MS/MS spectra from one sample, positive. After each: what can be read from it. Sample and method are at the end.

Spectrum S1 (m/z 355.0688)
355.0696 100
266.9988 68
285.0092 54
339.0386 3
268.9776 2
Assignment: Likely siloxane background ion. Retention 21.0 min.

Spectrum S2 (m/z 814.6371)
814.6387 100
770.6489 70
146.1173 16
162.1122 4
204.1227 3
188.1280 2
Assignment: Losses from the precursor: CO2 to 770.6489. Low-mass fragments fit 162.1122 C7H16NO3+, 146.1173 C7H16NO2+. Retention 21.0 min.

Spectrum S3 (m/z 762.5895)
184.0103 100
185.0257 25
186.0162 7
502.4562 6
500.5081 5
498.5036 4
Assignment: Best ion formula, uncertain: C42H83NO8P+. What was isolated is the M+2 isotope of that ion. Retention 21.0 min.

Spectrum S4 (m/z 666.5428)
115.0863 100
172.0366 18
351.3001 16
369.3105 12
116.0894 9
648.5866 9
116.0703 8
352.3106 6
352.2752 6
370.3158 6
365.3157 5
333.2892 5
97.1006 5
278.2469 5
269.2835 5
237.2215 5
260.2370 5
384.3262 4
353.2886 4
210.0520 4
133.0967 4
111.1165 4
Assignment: Low-mass fragments fit 116.0703 C5H10NO2+, 115.0863 C5H11N2O+, 97.1006 C7H13+. Retention 21.1 min.

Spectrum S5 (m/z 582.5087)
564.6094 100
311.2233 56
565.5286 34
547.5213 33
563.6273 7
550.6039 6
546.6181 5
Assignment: The ion is C35H68NO5+. This scan alone may not settle the call. Much of the strong signal is not assigned to this ion. Retention 21.1 min.

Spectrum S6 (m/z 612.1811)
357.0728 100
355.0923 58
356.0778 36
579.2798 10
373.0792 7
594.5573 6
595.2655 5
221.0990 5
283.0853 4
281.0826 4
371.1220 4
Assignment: Likely siloxane background ion. This scan alone may not settle the call. Retention 21.1 min.

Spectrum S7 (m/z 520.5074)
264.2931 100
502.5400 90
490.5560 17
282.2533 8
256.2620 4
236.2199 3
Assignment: The ion is C34H66NO2+. This scan alone may not settle the call. Much of the strong signal is not assigned to this ion. Retention 21.2 min.

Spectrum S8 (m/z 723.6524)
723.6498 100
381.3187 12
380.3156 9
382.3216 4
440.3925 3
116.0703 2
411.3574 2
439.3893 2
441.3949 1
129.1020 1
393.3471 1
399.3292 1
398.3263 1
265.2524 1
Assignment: Low-mass fragments fit 129.1020 C6H13N2O+, 116.0703 C5H10NO2+. Retention 21.2 min.

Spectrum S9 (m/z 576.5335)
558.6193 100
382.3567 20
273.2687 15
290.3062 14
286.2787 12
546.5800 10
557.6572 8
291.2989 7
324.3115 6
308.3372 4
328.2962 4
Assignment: The ion is C37H70NO3+. This scan alone may not settle the call. Much of the strong signal is not assigned to this ion. Retention 21.3 min.

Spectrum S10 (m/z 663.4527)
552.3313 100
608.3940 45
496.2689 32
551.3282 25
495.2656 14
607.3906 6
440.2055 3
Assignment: C42H64O4P+; most likely C42H63O4P as [M+H]+. No structure assigned. Retention 21.3 min.

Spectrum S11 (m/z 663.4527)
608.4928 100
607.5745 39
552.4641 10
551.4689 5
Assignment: Best ion formula, uncertain: C42H64O4P+. This scan alone may not settle the call. Much of the strong signal is not assigned to this ion. Retention 21.3 min.

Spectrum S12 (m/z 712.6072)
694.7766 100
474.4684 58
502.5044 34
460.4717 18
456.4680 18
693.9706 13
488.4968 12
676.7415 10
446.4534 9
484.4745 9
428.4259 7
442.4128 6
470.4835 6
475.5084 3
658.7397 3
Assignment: The ion is C42H82NO7+. This scan alone may not settle the call. Retention 21.4 min.

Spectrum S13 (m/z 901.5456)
605.2381 100 C35H33N4O6+
901.5419 80 precursor
545.2172 76 C33H29N4O4+
873.5518 49 C54H73N4O6+ (loss of CO)
573.2118 34 C34H29N4O5+
623.2458 26 C35H35N4O7+
855.5451 12
184.0732 9
529.2224 8
883.5357 7 C55H71N4O6+ (loss of H2O)
563.2281 5 C33H31N4O5+
622.2349 5
562.2167 5
595.2533 4 C34H35N4O6+
823.5133 4 C53H67N4O4+ (loss of C2H6O3)
841.5298 4
555.2025 3
Assignment: Best ion formula, uncertain: C55H73N4O7+. Retention 21.4 min.
Possible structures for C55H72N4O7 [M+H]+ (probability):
C=Cc1c(C)c2cc3nc(c4c5[nH]c(cc6nc(cc1[nH]2)C(C=O)=C6CC)c(C)c5C(=O)C4(O)C(=O)OC)C(CCC(=O)OCC=C(C)CCCC(C)CCCC(C)CCCC(C)C)C3C: 0.43
none of these: 0.57

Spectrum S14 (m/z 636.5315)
269.2833 100 C18H37O+
97.1007 74 C7H13+
111.1164 53 C8H15+
587.5503 47
155.0100 35 C3H8O5P+
618.5784 31
285.2786 30 C18H37O2+
337.3204 27
383.2545 16 C18H40O6P+
173.0207 15 C3H10O6P+
125.1321 15 C9H17+
180.0419 15 C5H11NO4P+
142.0264 15 C2H9NO4P+
98.9836 14 H4O4P+
268.2627 13 C17H34NO+
365.2452 12 C18H38O5P+
294.3156 11 C20H40N+
296.2574 9 C18H34NO2+
278.2486 9
95.0853 9 C7H11+
280.2635 9 C18H34NO+
99.1163 9 C7H15+
Assignment: Probably PE O-30:0, C35H74NO6P, as [M+H]+. Retention 21.4 min.

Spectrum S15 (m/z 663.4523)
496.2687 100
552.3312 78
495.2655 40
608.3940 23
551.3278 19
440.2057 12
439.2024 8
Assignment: The ion is C42H64O4P+. Retention 21.4 min.

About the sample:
Source given for the study: soil microbial community
MS platform: LTQ Orbitrap Velos Pro
Sample: treatment: rewetting with water to 19% gravimetric water; method: LC-MS/MS positive mode, reversed-phase lipidomics; time: 20 min after wet-up; material: arid grassland soil
Study: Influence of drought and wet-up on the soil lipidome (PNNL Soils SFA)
Tags: soil lipidomics, drought, wet-up
